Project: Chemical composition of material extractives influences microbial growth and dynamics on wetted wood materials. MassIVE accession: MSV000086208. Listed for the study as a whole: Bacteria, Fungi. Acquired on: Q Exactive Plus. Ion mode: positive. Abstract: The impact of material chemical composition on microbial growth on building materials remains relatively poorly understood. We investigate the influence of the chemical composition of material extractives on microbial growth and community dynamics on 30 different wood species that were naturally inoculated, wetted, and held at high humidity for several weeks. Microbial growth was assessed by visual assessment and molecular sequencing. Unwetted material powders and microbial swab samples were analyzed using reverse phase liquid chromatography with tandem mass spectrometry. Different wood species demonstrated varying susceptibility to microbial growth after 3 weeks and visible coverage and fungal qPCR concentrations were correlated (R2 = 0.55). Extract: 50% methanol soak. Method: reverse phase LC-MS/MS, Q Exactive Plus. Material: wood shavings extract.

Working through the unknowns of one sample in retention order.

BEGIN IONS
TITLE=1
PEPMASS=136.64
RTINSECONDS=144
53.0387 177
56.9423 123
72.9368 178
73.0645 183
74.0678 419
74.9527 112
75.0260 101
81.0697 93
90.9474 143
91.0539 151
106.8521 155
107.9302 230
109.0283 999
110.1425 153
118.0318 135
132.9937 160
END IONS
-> Formula: undetermined. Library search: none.

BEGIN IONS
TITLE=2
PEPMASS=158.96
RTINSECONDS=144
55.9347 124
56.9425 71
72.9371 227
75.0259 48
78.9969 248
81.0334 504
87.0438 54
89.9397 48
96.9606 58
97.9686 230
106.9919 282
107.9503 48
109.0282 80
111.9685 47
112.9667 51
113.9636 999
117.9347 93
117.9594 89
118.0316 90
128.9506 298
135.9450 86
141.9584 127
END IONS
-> Reads as inorganic or metal-containing ion.

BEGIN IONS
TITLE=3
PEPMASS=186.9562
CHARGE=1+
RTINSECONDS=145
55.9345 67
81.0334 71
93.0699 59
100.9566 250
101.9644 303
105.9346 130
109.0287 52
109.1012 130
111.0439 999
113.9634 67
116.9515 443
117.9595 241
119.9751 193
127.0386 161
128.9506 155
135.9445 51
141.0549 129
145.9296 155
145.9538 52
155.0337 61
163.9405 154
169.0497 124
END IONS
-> Reads as inorganic or metal-containing ion.

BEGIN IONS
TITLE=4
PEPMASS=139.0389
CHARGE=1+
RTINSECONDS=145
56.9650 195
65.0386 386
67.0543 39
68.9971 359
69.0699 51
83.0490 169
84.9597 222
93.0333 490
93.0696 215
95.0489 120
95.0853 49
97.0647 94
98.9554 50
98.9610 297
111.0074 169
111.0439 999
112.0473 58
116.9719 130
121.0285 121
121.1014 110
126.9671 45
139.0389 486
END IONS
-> By mass alone: 111.0074 C5H3O3+, 65.0386 C5H5+. Formula: undetermined. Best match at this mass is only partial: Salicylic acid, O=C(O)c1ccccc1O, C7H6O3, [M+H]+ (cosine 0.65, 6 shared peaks).

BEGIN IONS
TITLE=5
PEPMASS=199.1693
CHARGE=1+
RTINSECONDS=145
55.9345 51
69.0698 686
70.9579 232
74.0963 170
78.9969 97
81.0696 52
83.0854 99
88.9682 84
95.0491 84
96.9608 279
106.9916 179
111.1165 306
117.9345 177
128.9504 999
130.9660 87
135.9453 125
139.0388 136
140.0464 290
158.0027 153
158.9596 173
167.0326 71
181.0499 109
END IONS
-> By mass alone: 111.1165 C8H15+, 83.0854 C6H11+, 81.0696 C6H9+, 69.0698 C5H9+. Formula: undetermined. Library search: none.

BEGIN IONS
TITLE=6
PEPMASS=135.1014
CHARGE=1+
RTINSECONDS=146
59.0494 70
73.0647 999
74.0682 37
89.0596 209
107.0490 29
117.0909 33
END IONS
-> By mass alone: 89.0596 C4H9O2+, 59.0494 C3H7O+. Formula: undetermined. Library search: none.

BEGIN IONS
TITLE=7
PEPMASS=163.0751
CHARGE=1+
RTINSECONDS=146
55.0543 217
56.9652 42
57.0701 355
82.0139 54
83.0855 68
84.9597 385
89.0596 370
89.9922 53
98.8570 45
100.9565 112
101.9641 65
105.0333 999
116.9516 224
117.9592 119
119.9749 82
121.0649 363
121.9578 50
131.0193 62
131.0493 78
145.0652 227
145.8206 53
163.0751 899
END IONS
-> By mass alone: 83.0855 C6H11+, 57.0701 C4H9+, 55.0543 C4H7+. Formula: undetermined. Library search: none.

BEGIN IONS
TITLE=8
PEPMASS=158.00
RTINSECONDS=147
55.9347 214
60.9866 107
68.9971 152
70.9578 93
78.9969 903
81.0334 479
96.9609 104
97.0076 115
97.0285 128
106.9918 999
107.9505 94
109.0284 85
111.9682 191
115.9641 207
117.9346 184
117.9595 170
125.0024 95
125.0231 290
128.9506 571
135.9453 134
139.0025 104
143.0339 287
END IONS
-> Reads as inorganic or metal-containing ion.
